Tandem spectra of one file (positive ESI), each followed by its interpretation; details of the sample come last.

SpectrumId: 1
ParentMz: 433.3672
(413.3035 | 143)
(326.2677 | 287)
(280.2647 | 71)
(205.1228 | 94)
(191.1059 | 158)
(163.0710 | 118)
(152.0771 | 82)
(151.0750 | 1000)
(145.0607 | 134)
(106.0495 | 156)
C28H49O3+; most likely C28H48O3 as [M+H]+. No structure assigned. Class: Prenol lipids. (p = 0.75). Elutes at 252 s.
Fragment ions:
- 151.0750 C9H11O2+
- 191.1059 C12H15O2+

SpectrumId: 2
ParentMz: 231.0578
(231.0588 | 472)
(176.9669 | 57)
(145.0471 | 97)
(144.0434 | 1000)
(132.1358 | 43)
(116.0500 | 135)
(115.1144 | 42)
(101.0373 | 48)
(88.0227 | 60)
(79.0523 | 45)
Tentative composition C12H11N2OS+. This spectrum alone may not be enough to confirm it. (p = 0.84). Elutes at 192 s.
Fragment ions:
- 101.0373 C8H5+
- 116.0500 C8H6N+
- 144.0434 C9H6NO+ (C3H5NS lost)
- 231.0588 C12H11N2OS+ precursor
Ranked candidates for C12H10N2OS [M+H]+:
- 40% 3-(4,5-dihydro-1,3-thiazole-2-carbonyl)-1H-indole, O=C(C1=NCCS1)c1c[nH]c2ccccc12
- 60% other

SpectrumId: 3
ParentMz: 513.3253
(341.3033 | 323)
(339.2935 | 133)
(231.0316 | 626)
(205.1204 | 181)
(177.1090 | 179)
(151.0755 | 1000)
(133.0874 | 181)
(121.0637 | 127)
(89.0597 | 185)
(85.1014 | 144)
By mass alone: 151.0755 C9H11O2+, 89.0597 C4H9O2+, 85.1014 C6H13+. No confident formula. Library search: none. Elutes at 252 s.

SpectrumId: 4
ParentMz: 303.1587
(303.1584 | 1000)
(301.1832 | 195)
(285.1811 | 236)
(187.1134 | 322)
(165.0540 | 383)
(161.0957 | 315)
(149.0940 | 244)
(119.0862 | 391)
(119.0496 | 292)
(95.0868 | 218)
Tentative composition C18H23O4+. Elutes at 203 s.

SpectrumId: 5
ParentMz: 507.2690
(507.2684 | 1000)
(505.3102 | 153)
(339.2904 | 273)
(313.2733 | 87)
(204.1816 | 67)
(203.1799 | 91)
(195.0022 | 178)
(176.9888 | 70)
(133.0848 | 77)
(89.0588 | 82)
By mass alone: 89.0588 C4H9O2+. No confident formula. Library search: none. Elutes at 229 s.

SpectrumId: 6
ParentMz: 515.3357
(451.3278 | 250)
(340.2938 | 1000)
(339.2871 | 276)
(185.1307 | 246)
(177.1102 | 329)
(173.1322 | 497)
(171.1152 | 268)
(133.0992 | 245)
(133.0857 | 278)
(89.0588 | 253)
Tentative composition C31H47O6+. Elutes at 230 s.

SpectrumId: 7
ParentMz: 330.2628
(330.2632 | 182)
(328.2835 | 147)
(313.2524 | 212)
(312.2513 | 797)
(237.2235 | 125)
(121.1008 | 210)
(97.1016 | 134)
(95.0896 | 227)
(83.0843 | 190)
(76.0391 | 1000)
[M+H]+ of C18H35NO4; a weak lead is 3-hydroxyhexadecanoyl glycine, CCCCCCCCCCCCCC(O)CC(=O)NCC(=O)O or something close to it. Class: Carboxylic acids and derivatives. (p = 0.58). Elutes at 260 s.
Fragment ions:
- 76.0391 C2H6NO2+
- 83.0843 C6H11+
- 97.1016 C7H13+
- 121.1008 C9H13+
- 312.2513 C18H34NO3+ (H2O lost)
- 330.2632 C18H36NO4+ precursor
Ranked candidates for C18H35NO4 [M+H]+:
- 22% 3-hydroxyhexadecanoyl glycine, CCCCCCCCCCCCCC(O)CC(=O)NCC(=O)O
- 78% other

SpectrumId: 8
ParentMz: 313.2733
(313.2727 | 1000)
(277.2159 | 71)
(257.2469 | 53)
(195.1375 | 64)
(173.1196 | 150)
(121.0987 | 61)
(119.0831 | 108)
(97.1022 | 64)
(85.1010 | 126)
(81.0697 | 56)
Tentative composition C19H37O3+. Elutes at 223 s.

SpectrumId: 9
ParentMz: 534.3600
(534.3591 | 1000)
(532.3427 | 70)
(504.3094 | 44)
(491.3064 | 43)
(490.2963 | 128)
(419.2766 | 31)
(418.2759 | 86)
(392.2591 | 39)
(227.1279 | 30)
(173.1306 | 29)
No confident formula. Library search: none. Elutes at 199 s.

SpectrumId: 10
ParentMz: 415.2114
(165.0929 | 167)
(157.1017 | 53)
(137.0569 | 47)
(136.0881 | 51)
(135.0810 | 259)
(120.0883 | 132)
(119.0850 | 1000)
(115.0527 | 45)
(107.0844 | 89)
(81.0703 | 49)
C24H31O6+; most likely C24H30O6 as [M+H]+. No structure assigned. (p = 0.79). Elutes at 215 s.
Fragment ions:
- 81.0703 C6H9+
- 107.0844 C8H11+
- 119.0850 C9H11+

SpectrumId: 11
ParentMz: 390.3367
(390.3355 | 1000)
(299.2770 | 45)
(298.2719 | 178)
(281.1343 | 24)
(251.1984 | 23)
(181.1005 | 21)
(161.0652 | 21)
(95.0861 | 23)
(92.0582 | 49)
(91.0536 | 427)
C25H44NO2+; most likely C25H43NO2 as [M+H]+. No structure assigned. (p = 0.77). Elutes at 239 s.
Fragment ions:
- 91.0536 C7H7+
- 95.0861 C7H11+
- 181.1005 C14H13+
- 298.2719 C18H36NO2+ (C7H8 lost)
- 390.3355 C25H44NO2+ precursor

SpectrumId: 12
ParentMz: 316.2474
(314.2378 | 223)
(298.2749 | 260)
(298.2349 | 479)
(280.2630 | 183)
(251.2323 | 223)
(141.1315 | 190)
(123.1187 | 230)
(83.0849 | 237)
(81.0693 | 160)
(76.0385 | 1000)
The ion is C17H34NO4+. Elutes at 244 s.

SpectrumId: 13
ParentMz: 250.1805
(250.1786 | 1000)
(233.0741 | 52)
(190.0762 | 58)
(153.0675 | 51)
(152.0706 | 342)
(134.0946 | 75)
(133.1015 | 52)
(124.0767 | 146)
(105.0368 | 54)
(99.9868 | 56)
Tentative composition C15H24NO2+. Elutes at 224 s.

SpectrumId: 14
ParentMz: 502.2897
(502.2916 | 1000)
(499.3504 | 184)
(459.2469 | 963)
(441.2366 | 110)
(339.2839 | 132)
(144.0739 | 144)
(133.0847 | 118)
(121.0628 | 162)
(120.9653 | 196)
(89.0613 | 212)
No confident formula. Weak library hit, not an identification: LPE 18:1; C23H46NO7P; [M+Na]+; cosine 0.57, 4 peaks. Elutes at 256 s.

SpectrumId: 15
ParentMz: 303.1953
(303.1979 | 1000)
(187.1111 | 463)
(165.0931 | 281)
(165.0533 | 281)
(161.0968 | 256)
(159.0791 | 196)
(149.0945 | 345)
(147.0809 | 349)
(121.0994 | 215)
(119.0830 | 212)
No confident formula. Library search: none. Elutes at 204 s.

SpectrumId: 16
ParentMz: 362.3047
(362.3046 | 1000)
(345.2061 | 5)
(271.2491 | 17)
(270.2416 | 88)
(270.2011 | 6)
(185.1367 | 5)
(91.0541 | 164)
[M]+ of C23H40NO2; a weak lead is C[N+](C)(CCCCCCCCCCCCCC(=O)O)Cc1ccccc1 or something close to it. (p = 0.59). Elutes at 208 s.
Fragment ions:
- 91.0541 C7H7+
- 270.2416 C16H32NO2+ (C7H8 lost)
- 362.3046 C23H40NO2+ precursor
Ranked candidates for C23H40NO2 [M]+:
- 59% C[N+](C)(CCCCCCCCCCCCCC(=O)O)Cc1ccccc1
- 3% Benzyl-(1-ethoxycarbonyl-undecyl)-dimethyl-ammonium, CCCCCCCCCCC(C(=O)OCC)[N+](C)(C)Cc1ccccc1
- 38% other

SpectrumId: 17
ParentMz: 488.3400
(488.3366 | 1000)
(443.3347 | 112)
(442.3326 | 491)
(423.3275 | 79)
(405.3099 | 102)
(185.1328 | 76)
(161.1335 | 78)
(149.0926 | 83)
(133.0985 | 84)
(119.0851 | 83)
Losses from the precursor: CH2O2 to 442.3326. By mass alone: 119.0851 C9H11+. No confident formula. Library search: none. Elutes at 188 s.

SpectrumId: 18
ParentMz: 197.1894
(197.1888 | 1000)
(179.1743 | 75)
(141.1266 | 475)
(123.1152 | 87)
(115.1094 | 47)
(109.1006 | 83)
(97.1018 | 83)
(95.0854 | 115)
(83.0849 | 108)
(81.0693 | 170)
C13H25O+; most likely C13H24O as [M+H]+. No structure assigned. A better scan would help confirm this. (p = 0.82). Elutes at 231 s.
Fragment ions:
- 81.0693 C6H9+
- 83.0849 C6H11+
- 95.0854 C7H11+
- 97.1018 C7H13+
- 109.1006 C8H13+ (C5H12O lost)
- 141.1266 C9H17O+ (C4H8 lost)
- 197.1888 C13H25O+ precursor

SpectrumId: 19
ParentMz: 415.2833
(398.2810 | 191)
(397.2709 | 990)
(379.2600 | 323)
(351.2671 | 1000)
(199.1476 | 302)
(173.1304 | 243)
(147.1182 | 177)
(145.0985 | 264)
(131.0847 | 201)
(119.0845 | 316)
C26H39O4+; most likely C26H38O4 as [M+H]+. No structure assigned. (p = 0.87). Elutes at 229 s.
Fragment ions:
- 119.0845 C9H11+
- 131.0847 C10H11+
- 199.1476 C15H19+
- 351.2671 C25H35O+ (CH2O2 + H2O lost)
- 379.2600 C26H35O2+ (2 H2O lost)
- 397.2709 C26H37O3+ (H2O lost)
- 398.2810 C26H38O3+•

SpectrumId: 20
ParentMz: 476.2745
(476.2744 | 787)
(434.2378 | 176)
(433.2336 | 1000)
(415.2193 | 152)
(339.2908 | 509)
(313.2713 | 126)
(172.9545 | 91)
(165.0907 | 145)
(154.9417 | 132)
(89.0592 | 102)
The ion is C21H44NNaO7P+. Elutes at 247 s.

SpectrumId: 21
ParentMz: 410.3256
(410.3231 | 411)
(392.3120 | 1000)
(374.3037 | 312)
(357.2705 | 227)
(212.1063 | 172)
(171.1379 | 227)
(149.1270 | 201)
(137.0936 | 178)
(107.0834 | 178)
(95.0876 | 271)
Tentative composition C24H44NO4+. Elutes at 193 s.

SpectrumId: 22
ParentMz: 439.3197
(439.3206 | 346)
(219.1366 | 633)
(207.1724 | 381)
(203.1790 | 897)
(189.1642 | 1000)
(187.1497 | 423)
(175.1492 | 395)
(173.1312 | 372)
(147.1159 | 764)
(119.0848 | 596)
The ion is C29H43O3+. Elutes at 219 s.

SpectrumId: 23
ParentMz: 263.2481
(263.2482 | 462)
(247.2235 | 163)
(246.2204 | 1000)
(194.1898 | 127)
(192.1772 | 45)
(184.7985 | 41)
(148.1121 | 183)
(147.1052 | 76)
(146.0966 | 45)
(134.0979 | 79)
Losses from the precursor: NH3 to 246.2204. Formula candidates: C17H31N2+ 0.79. Top candidate: [M+H]+ of C17H30N2. If C17H31N2+: main product ions: 246.2204 C17H28N+, 194.1898 C13H24N+, 148.1121 C10H14N+. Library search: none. Elutes at 231 s.

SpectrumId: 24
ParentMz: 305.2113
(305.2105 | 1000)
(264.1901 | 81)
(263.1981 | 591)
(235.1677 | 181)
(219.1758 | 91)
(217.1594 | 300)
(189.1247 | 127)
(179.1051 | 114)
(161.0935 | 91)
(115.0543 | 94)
Tentative composition C19H29O3+. Elutes at 261 s.

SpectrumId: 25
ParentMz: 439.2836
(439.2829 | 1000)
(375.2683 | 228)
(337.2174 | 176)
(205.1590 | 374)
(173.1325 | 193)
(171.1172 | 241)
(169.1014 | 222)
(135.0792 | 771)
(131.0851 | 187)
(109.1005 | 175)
The ion is C28H39O4+. A better scan would help confirm this. (p = 0.92). Elutes at 208 s.
Fragment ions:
- 109.1005 C8H13+
- 131.0851 C10H11+
- 135.0792 C9H11O+
- 169.1014 C13H13+
- 173.1325 C13H17+
- 375.2683 C27H35O+ (CH2O2 + H2O lost)
- 439.2829 C28H39O4+ precursor

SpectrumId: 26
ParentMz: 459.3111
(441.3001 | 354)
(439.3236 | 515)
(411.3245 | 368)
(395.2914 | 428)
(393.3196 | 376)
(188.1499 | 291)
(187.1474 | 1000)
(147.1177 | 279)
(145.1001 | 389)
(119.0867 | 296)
The ion is C28H43O5+. Elutes at 244 s.

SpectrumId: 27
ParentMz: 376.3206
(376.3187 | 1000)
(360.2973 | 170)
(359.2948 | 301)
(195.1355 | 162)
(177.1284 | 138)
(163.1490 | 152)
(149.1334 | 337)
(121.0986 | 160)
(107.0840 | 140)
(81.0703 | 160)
Tentative composition C24H42NO2+. Elutes at 218 s.

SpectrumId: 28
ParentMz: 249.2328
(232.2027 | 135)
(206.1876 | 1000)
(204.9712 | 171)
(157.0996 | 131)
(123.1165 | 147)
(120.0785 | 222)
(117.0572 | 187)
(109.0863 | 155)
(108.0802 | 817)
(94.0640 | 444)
By mass alone: 123.1165 C9H15+, 108.0802 C7H10N+. No confident formula. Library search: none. Elutes at 195 s.

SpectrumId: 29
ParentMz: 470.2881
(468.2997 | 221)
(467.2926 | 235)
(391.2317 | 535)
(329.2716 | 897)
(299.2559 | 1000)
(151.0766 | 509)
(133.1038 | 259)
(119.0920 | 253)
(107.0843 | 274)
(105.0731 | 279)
Tentative composition C21H45NO8P+. Another ion of the same compound would help confirm this. Elutes at 219 s.

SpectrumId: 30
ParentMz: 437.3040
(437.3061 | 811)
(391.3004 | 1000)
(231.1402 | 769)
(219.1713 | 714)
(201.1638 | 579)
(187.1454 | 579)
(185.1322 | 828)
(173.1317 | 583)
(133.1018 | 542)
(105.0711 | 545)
By mass alone: 173.1317 C13H17+. No confident formula. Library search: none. Elutes at 199 s.

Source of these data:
Organism or sample type: Homo sapiens
Acquired on: maXis
This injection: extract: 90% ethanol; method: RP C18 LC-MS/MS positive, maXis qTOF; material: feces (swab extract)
Data set: AMG 500 antibiotics 09222016
Repository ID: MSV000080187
